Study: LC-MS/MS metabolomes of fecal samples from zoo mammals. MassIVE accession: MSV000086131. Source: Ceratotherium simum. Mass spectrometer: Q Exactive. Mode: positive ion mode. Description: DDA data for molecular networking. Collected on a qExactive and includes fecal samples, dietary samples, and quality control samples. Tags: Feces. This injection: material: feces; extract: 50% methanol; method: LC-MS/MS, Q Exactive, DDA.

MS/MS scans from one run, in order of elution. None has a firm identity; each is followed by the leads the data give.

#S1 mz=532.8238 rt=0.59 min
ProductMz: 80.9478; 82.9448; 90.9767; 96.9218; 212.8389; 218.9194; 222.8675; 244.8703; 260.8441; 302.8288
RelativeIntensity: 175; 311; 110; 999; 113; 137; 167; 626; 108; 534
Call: Likely inorganic or metal-containing ion. Confidence 0.65.

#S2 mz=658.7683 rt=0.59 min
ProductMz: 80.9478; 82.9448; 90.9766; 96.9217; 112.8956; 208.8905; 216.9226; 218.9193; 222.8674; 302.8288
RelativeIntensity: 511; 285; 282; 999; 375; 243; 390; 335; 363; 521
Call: Likely inorganic or metal-containing ion. Confidence 0.65.

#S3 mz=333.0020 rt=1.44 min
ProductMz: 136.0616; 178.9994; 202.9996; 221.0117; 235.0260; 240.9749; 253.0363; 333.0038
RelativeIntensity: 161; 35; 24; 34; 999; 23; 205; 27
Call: Losses from the precursor: HPO3 to 253.0363, H3PO4 to 235.0260. Formula: undetermined. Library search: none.
